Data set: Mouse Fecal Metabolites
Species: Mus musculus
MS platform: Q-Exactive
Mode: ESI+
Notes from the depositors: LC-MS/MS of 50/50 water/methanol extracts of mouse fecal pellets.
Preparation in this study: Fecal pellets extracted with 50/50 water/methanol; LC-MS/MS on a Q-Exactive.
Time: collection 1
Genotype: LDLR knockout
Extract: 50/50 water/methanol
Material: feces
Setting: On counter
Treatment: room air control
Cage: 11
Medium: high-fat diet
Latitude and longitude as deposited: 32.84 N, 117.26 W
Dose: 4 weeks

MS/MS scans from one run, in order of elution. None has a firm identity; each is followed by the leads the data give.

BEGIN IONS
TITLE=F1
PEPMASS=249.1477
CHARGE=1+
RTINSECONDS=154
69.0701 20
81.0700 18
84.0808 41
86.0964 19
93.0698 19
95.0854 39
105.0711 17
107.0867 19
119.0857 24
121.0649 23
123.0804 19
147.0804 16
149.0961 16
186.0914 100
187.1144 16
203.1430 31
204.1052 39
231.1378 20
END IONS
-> Neutral losses: H2O to 231.1378, CH2O2 to 203.1430. Low-mass fragments fit 119.0857 C9H11+, 107.0867 C8H11+, 105.0711 C8H9+, 95.0854 C7H11+, 93.0698 C7H9+, 86.0964 C5H12N+, 84.0808 C5H10N+, 81.0700 C6H9+, 69.0701 C5H9+.

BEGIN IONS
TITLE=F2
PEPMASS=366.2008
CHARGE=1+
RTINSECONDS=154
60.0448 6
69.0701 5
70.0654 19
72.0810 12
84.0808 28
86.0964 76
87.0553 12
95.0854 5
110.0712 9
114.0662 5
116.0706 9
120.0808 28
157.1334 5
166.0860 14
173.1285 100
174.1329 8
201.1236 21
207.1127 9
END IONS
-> Tentatively Ser-Leu-Phe, CC(C)CC(NC(=O)C(N)CO)C(=O)NC(Cc1ccccc1)C(=O)O or a related isomer (C18H27N3O5, [M+H]+).
Peak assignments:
- m/z 60.0448 C2H6NO+
- m/z 69.0701 C5H9+
- m/z 70.0654 C4H8N+
- m/z 72.0810 C4H10N+
- m/z 84.0808 C5H10N+
- m/z 86.0964 C5H12N+
- m/z 87.0553 C3H7N2O+
- m/z 95.0854 C7H11+
- m/z 110.0712 C5H8N3+
- m/z 114.0662 C4H8N3O+
- m/z 116.0706 C5H10NO2+
- m/z 120.0808 C8H10N+
- m/z 157.1334 C8H17N2O+
- m/z 166.0860 C9H12NO2+
- m/z 173.1285 C8H17N2O2+ (C10H11NO3 lost)
- m/z 201.1236 C9H17N2O3+ (C9H11NO2 lost)
- m/z 207.1127 C11H15N2O2+ (C7H13NO3 lost)
Candidates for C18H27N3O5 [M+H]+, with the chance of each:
- Ser-Leu-Phe, CC(C)CC(NC(=O)C(N)CO)C(=O)NC(Cc1ccccc1)C(=O)O 0.26
- Ser-Ile-Phe, CCC(C)C(NC(=O)C(N)CO)C(=O)NC(Cc1ccccc1)C(=O)O 0.07
- none of these 0.67

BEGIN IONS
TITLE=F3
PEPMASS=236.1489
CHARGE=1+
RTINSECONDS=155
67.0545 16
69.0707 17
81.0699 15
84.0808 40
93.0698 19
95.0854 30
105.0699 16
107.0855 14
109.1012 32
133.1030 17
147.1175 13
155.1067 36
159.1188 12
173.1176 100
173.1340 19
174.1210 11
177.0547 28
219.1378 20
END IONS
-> The ion is C10H22NO5+. This scan alone may not settle the call.
Peak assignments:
- m/z 67.0545 C5H7+ (C5H15NO5 lost)
- m/z 69.0707 C5H9+ (C5H13NO5 lost)
- m/z 81.0699 C6H9+ (C4H13NO5 lost)
- m/z 93.0698 C7H9+ (C3H13NO5 lost)
- m/z 95.0854 C7H11+ (C3H11NO5 lost)
- m/z 105.0699 C8H9+ (C2H13NO5 lost)
- m/z 107.0855 C8H11+ (C2H11NO5 lost)
- m/z 109.1012 C8H13+ (C2H9NO5 lost)
- m/z 155.1067 C9H15O2+ (CH7NO3 lost)
- m/z 173.1176 C9H17O3+ (CH5NO2 lost)

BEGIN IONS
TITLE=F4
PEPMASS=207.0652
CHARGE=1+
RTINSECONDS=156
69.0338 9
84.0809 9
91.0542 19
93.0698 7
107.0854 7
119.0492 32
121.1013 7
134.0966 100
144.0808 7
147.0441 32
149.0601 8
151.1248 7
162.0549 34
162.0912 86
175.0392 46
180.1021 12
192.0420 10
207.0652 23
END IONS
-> Best ion formula, uncertain: C11H11O4+.

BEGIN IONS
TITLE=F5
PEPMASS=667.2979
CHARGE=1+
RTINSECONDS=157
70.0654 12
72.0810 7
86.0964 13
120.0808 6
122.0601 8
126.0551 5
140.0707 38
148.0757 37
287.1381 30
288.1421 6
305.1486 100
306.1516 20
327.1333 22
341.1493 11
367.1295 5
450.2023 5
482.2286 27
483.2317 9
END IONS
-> Likely formula C34H42N4O10 ([M+H]+, ion C34H43N4O10+).
Peak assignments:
- m/z 70.0654 C4H8N+
- m/z 72.0810 C4H10N+
- m/z 86.0964 C5H12N+
- m/z 120.0808 C8H10N+
- m/z 122.0601 C7H8NO+
- m/z 126.0551 C6H8NO2+
- m/z 140.0707 C7H10NO2+
- m/z 148.0757 C9H10NO+
- m/z 287.1381 C16H19N2O3+
- m/z 305.1486 C16H21N2O4+
- m/z 327.1333 C18H19N2O4+
- m/z 341.1493 C19H21N2O4+
- m/z 367.1295 C20H19N2O5+
- m/z 450.2023 C25H28N3O5+
Candidates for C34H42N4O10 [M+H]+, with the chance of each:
- COC(=O)C1C(=O)c2c([nH]c(CC3NC(=O)C(C)=C3CCO)c2C)C1c1[nH]c(CC2NC(=O)C(C(O)CO)=C2C)c(C)c1CCC(=O)O (in silico) 0.07
- Cc1c(C=O)[nH]c(Cc2[nH]c3c(c2C)C(=O)C(C(=O)O)C3c2[nH]c(CC3NC(=O)C(C(O)CO)C3C)c(C)c2CCC(=O)O)c1CCO (in silico) 0.03
- none of these 0.90

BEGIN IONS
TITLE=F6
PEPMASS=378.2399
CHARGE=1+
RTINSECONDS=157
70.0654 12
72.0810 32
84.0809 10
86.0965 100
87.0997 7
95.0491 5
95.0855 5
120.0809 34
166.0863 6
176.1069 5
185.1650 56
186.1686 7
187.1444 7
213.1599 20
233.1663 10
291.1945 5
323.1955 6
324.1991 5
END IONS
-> Tentatively Val-Ile-Phe, CCC(C)C(NC(=O)C(N)C(C)C)C(=O)NC(Cc1ccccc1)C(=O)O or a related isomer (C20H31N3O4, [M+H]+). Class: Polypeptides.
Peak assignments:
- m/z 70.0654 C4H8N+
- m/z 72.0810 C4H10N+
- m/z 84.0809 C5H10N+
- m/z 86.0965 C5H12N+
- m/z 95.0491 C6H7O+
- m/z 95.0855 C7H11+
- m/z 120.0809 C8H10N+
- m/z 166.0863 C9H12NO2+
- m/z 176.1069 C11H14NO+
- m/z 185.1650 C10H21N2O+ (C10H11NO3 lost)
- m/z 187.1444 C9H19N2O2+ (C11H13NO2 lost)
- m/z 213.1599 C11H21N2O2+ (C9H11NO2 lost)
- m/z 233.1663 C14H21N2O+ (C6H11NO3 lost)
- m/z 291.1945 C18H27O3+ (C2H5N3O lost)
- m/z 323.1955 C17H27N2O4+ (C3H5N lost)
Candidates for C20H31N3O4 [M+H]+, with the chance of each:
- Val-Leu-Phe, CC(C)CC(NC(=O)C(N)C(C)C)C(=O)NC(Cc1ccccc1)C(=O)O 0.19
- Val-Ile-Phe, CCC(C)C(NC(=O)C(N)C(C)C)C(=O)NC(Cc1ccccc1)C(=O)O 0.08
- none of these 0.73

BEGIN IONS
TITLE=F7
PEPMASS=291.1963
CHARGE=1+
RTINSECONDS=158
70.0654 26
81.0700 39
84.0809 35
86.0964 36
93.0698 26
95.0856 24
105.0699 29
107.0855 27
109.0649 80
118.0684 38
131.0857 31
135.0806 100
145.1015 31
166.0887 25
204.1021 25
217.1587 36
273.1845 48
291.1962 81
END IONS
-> Neutral losses: H2O to 273.1845. Low-mass fragments fit 145.1015 C11H13+, 131.0857 C10H11+, 107.0855 C8H11+, 105.0699 C8H9+, 95.0856 C7H11+, 93.0698 C7H9+, 86.0964 C5H12N+, 84.0809 C5H10N+, 81.0700 C6H9+, 70.0654 C4H8N+.

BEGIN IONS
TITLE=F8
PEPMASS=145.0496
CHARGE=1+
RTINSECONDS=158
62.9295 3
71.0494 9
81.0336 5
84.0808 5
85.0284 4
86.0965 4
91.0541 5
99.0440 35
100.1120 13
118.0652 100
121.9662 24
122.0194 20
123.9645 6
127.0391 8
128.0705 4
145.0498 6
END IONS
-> The ion is C6H9O4+. Much of the strong signal is not assigned to this ion.

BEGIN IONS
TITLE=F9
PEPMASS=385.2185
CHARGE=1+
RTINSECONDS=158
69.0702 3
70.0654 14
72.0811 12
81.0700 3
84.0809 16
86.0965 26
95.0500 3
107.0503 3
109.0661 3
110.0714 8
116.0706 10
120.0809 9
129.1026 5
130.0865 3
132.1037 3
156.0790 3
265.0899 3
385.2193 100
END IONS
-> Low-mass fragments fit 120.0809 C8H10N+, 116.0706 C5H10NO2+, 109.0661 C7H9O+, 107.0503 C7H7O+, 95.0500 C6H7O+, 86.0965 C5H12N+, 84.0809 C5H10N+, 81.0700 C6H9+, 72.0811 C4H10N+, 70.0654 C4H8N+, 69.0702 C5H9+.

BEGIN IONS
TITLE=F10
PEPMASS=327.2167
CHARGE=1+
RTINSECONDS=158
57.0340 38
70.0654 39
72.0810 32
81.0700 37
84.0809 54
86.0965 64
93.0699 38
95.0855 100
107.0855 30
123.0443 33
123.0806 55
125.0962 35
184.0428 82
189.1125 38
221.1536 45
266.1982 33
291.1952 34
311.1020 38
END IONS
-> Neutral losses: 2 H2O to 291.1952. Low-mass fragments fit 107.0855 C8H11+, 95.0855 C7H11+, 93.0699 C7H9+, 86.0965 C5H12N+, 84.0809 C5H10N+, 81.0700 C6H9+, 72.0810 C4H10N+, 70.0654 C4H8N+, 57.0340 C3H5O+.

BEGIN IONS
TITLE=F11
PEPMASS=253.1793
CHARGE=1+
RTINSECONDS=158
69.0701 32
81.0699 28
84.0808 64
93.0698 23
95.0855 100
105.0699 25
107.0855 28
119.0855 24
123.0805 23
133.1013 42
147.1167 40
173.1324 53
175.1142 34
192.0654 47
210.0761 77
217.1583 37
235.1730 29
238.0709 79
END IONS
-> Neutral losses: 2 H2O to 217.1583. Low-mass fragments fit 147.1167 C11H15+, 133.1013 C10H13+, 119.0855 C9H11+, 107.0855 C8H11+, 105.0699 C8H9+, 95.0855 C7H11+, 93.0698 C7H9+, 81.0699 C6H9+, 69.0701 C5H9+.

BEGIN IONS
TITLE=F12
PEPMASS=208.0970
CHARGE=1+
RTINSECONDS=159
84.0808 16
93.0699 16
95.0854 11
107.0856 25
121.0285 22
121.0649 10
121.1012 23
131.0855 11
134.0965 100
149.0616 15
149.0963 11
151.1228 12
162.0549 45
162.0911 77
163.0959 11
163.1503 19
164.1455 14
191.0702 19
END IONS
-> Likely formula C11H13NO3 ([M+H]+, ion C11H14NO3+).
Peak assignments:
- m/z 84.0808 C5H10N+ (C6H4O3 lost)
- m/z 93.0699 C7H9+ (C4H5NO3 lost)
- m/z 95.0854 C7H11+ (C4H3NO3 lost)
- m/z 107.0856 C8H11+ (C3H3NO3 lost)
- m/z 121.0285 C7H5O2+ (C4H9NO lost)
- m/z 121.0649 C8H9O+ (C3H5NO2 lost)
- m/z 121.1012 C9H13+ (C2HNO3 lost)
- m/z 131.0855 C10H11+ (CH3NO3 lost)
- m/z 134.0965 C9H12N+ (C2H2O3 lost)
- m/z 149.0963 C10H13O+ (CHNO2 lost)
- m/z 162.0549 C9H8NO2+ (C2H6O lost)
- m/z 162.0911 C10H12NO+ (CH2O2 lost)
- m/z 191.0702 C11H11O3+ (NH3 lost)

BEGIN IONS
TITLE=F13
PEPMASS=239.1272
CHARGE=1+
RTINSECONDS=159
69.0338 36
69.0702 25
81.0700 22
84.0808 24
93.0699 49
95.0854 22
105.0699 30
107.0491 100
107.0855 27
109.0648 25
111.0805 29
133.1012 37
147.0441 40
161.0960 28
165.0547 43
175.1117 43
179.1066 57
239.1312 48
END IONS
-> Neutral losses: C2H4O2 to 179.1066, CH2O2 + H2O to 175.1117, C5H8O4 to 107.0855, C6H10O4 to 93.0699. Low-mass fragments fit 133.1012 C10H13+, 107.0855 C8H11+, 105.0699 C8H9+, 95.0854 C7H11+, 93.0699 C7H9+, 84.0808 C5H10N+, 81.0700 C6H9+, 69.0702 C5H9+.

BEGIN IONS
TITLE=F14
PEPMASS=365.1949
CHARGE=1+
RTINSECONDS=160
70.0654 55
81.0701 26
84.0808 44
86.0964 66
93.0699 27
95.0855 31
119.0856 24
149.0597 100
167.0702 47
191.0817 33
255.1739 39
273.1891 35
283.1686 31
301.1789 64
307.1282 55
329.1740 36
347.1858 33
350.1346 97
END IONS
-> Neutral losses: H2O to 347.1858, 2 H2O to 329.1740, CH2O2 + H2O to 301.1789. Low-mass fragments fit 119.0856 C9H11+, 95.0855 C7H11+, 93.0699 C7H9+, 86.0964 C5H12N+, 84.0808 C5H10N+, 81.0701 C6H9+, 70.0654 C4H8N+.

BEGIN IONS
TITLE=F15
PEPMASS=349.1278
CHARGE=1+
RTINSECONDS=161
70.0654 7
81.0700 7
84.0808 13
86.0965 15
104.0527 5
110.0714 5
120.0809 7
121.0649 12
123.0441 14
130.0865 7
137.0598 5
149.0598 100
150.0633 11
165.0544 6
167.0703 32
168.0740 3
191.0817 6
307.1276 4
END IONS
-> Low-mass fragments fit 120.0809 C8H10N+, 86.0965 C5H12N+, 84.0808 C5H10N+, 81.0700 C6H9+, 70.0654 C4H8N+.

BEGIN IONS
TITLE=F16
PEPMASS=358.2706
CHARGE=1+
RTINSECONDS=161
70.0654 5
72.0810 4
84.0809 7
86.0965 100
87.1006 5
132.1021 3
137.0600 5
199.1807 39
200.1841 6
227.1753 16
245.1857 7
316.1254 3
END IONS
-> Likely formula C18H35N3O4 ([M+H]+, ion C18H36N3O4+).
Peak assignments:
- m/z 70.0654 C4H8N+
- m/z 84.0809 C5H10N+
- m/z 86.0965 C5H12N+
- m/z 137.0600 C8H9O2+
- m/z 199.1807 C11H23N2O+ (C7H13NO3 lost)
- m/z 227.1753 C12H23N2O2+ (C6H13NO2 lost)
- m/z 245.1857 C12H25N2O3+ (C6H11NO lost)
Candidates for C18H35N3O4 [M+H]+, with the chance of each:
- Leu-leu-leu, CC(C)CC(N)C(=O)NC(CC(C)C)C(=O)NC(CC(C)C)C(=O)O 0.15
- Ile-Ile-Ile, CCC(C)C(N)C(=O)NC(C(=O)NC(C(=O)O)C(C)CC)C(C)CC 0.04
- none of these 0.81

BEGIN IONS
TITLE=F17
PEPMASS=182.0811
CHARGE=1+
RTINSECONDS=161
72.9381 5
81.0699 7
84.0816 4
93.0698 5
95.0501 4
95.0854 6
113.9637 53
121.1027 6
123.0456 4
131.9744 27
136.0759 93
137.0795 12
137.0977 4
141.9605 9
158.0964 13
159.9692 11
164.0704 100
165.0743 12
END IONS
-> Likely formula C9H11NO3 ([M+H]+, ion C9H12NO3+).
Peak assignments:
- m/z 81.0699 C6H9+ (C3H3NO3 lost)
- m/z 84.0816 C5H10N+ (C4H2O3 lost)
- m/z 93.0698 C7H9+ (C2H3NO3 lost)
- m/z 95.0501 C6H7O+ (C3H5NO2 lost)
- m/z 95.0854 C7H11+ (C2HNO3 lost)
- m/z 136.0759 C8H10NO+ (CH2O2 lost)
- m/z 164.0704 C9H10NO2+ (H2O lost)

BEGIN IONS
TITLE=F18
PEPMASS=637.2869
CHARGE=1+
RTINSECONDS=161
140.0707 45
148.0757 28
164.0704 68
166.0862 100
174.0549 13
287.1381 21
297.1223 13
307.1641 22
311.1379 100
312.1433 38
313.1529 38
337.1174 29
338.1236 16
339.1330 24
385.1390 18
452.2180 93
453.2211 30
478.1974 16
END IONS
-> Best ion formula, uncertain: C33H41N4O9+.
Peak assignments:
- m/z 140.0707 C7H10NO2+
- m/z 148.0757 C9H10NO+
- m/z 164.0704 C9H10NO2+
- m/z 166.0862 C9H12NO2+
- m/z 174.0549 C10H8NO2+
- m/z 287.1381 C16H19N2O3+
- m/z 297.1223 C17H17N2O3+
- m/z 307.1641 C16H23N2O4+
- m/z 311.1379 C18H19N2O3+
- m/z 337.1174 C19H17N2O4+
- m/z 338.1236 C16H20NO7+
- m/z 339.1330 C19H19N2O4+
- m/z 385.1390 C20H21N2O6+
- m/z 452.2180 C25H30N3O5+ (C8H11NO4 lost)

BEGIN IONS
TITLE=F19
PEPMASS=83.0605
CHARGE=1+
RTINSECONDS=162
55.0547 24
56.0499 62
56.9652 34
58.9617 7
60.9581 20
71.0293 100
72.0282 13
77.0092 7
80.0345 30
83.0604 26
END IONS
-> The ion is C4H7N2+. This scan alone may not settle the call. Much of the strong signal is not assigned to this ion.

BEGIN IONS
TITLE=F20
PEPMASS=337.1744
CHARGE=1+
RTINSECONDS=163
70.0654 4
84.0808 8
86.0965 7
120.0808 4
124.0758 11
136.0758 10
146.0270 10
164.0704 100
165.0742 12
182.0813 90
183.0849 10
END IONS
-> Likely formula C17H24N2O5 ([M+H]+, ion C17H25N2O5+). This scan alone may not settle the call.
Peak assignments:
- m/z 84.0808 C5H10N+
- m/z 86.0965 C5H12N+
- m/z 124.0758 C7H10NO+
- m/z 136.0758 C8H10NO+
- m/z 164.0704 C9H10NO2+ (C8H15NO3 lost)
- m/z 182.0813 C9H12NO3+ (C8H13NO2 lost)

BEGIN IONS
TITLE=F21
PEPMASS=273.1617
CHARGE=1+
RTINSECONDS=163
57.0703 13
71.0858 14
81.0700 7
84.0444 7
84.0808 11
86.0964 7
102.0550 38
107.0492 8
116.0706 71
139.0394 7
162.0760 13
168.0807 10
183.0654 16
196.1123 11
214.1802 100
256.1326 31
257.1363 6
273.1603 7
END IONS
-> Low-mass fragments fit 116.0706 C5H10NO2+, 102.0550 C4H8NO2+, 86.0964 C5H12N+, 84.0808 C5H10N+, 84.0444 C4H6NO+, 81.0700 C6H9+, 71.0858 C5H11+, 57.0703 C4H9+. Ranked ion formulas (unconfirmed): C13H25N2O2S+ (65% of fragment height).

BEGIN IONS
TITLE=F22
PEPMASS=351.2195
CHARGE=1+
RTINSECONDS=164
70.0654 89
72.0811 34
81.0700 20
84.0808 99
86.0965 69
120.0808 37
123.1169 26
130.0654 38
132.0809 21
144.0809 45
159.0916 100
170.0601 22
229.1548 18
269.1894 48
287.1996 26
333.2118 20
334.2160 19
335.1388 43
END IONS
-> Low-mass fragments fit 144.0809 C10H10N+, 132.0809 C9H10N+, 130.0654 C9H8N+, 123.1169 C9H15+, 120.0808 C8H10N+, 86.0965 C5H12N+, 84.0808 C5H10N+, 81.0700 C6H9+, 72.0811 C4H10N+, 70.0654 C4H8N+. Ranked ion formulas (unconfirmed): C20H32ClN2O+ (84% of fragment height); C19H32N2O2P+ (88% of fragment height).

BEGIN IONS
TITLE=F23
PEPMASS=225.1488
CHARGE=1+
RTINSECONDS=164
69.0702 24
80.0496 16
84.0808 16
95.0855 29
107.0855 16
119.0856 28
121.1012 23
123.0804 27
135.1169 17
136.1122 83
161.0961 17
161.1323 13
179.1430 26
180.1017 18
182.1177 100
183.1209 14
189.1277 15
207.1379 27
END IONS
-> Neutral losses: H2O to 207.1379, 2 H2O to 189.1277, CH2O2 to 179.1430, CH2O2 + H2O to 161.1323. Low-mass fragments fit 161.1323 C12H17+, 135.1169 C10H15+, 121.1012 C9H13+, 119.0856 C9H11+, 107.0855 C8H11+, 95.0855 C7H11+, 69.0702 C5H9+.

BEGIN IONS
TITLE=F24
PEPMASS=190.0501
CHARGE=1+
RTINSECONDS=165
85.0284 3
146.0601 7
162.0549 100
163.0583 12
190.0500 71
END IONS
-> Tentatively Kynurenic acid, O=C(O)c1cc(=O)c2ccccc2[nH]1 or a related isomer (C10H7NO3, [M+H]+).
Peak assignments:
- m/z 146.0601 C9H8NO+ (CO2 lost)
- m/z 162.0549 C9H8NO2+ (CO lost)
- m/z 190.0500 precursor
Candidates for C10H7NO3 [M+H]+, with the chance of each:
- Kynurenic acid, O=C(O)c1cc(=O)c2ccccc2[nH]1 0.45
- none of these 0.55

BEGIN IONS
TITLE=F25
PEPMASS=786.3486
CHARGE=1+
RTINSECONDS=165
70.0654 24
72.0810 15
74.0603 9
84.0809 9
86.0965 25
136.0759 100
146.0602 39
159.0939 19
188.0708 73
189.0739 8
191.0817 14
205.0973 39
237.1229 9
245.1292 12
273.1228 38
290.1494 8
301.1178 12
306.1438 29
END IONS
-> Low-mass fragments fit 86.0965 C5H12N+, 84.0809 C5H10N+, 74.0603 C3H8NO+, 72.0810 C4H10N+, 70.0654 C4H8N+.
